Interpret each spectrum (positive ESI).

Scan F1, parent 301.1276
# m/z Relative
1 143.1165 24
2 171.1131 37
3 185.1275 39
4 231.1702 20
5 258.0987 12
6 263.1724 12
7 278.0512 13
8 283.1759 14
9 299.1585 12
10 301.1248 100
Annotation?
Tentative composition C12H22NaO7+. This ion alone may not settle the call. Some main peaks are unassigned, so the spectrum may be mixed. Eluted at 144 s.

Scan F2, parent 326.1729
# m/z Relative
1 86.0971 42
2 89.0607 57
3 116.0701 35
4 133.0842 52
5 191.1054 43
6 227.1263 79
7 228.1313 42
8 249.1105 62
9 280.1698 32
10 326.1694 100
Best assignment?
Fragments with one fitting formula: 116.0701 C5H10NO2+, 89.0607 C4H9O2+, 86.0971 C5H12N+. Eluted at 134 s.

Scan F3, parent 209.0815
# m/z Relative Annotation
1 120.0785 20
2 123.0431 22
3 131.0497 25 C9H7O+ (C2H6O3 lost)
4 132.0526 11
5 149.0599 100 C9H9O2+ (C2H4O2 lost)
6 150.0662 8
7 166.0845 19
8 191.0698 19 C11H11O3+ (H2O lost)
9 191.1272 11
10 209.0807 15 C11H13O4+ (precursor)
What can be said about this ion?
Likely formula C11H12O4 ([M+H]+, ion C11H13O4+). Confidence 0.83. Eluted at 144 s.

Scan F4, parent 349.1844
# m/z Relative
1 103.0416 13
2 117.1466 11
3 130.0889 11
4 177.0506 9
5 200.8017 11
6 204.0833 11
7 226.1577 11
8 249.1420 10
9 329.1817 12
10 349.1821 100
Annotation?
Tentative composition C14H30NaO8+. This ion alone may not settle the call. Eluted at 131 s.

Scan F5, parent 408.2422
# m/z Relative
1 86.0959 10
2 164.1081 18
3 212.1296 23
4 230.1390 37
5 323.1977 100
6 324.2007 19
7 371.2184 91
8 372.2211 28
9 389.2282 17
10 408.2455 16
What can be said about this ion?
Fragments with one fitting formula: 164.1081 C10H14NO+, 86.0959 C5H12N+. Eluted at 142 s.

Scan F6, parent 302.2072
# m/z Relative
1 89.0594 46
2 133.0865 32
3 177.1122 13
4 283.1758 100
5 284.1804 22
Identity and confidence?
Reads as magnesium adduct ion (MgC16H31O2Na+). Confidence 0.53. Eluted at 129 s.

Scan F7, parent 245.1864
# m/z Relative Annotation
1 86.0970 100 C5H12N+ (C7H13NO3 lost)
2 87.0987 5
3 132.1037 5
4 184.1787 4
5 199.1801 6 C11H23N2O+ (CH2O2 lost)
6 200.1915 4
7 227.1708 5
8 245.1861 64 C12H25N2O3+ (precursor)
What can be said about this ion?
Likely formula C12H24N2O3 ([M+H]+, ion C12H25N2O3+). This scan alone may not settle the call. Confidence 0.84. Eluted at 142 s.
Candidates for C12H24N2O3 [M+H]+, with the chance of each: Leucylleucine, CC(C)CC(N)C(=O)NC(CC(C)C)C(=O)O 0.23 | H-Leu-Ile-OH, CCC(C)C(NC(=O)C(N)CC(C)C)C(=O)O 0.09 | something else 0.68

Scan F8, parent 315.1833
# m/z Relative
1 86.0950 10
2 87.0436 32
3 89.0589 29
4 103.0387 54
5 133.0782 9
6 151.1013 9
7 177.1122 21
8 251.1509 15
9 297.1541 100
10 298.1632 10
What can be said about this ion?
Reads as magnesium adduct ion (MgC15H31O3S+). Confidence 0.50. Eluted at 130 s.

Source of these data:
Organism: Homo sapiens
MS platform: maXis impact HD
Sample metadata: material: stool (fecal swab); method: reverse-phase C18 LC-MS, maXis Impact HD qTOF; extract: 90% ethanol-water
Dataset: American Gut Phase 1 - Metabolomics
Tags: human, stool, fecal, metabolome
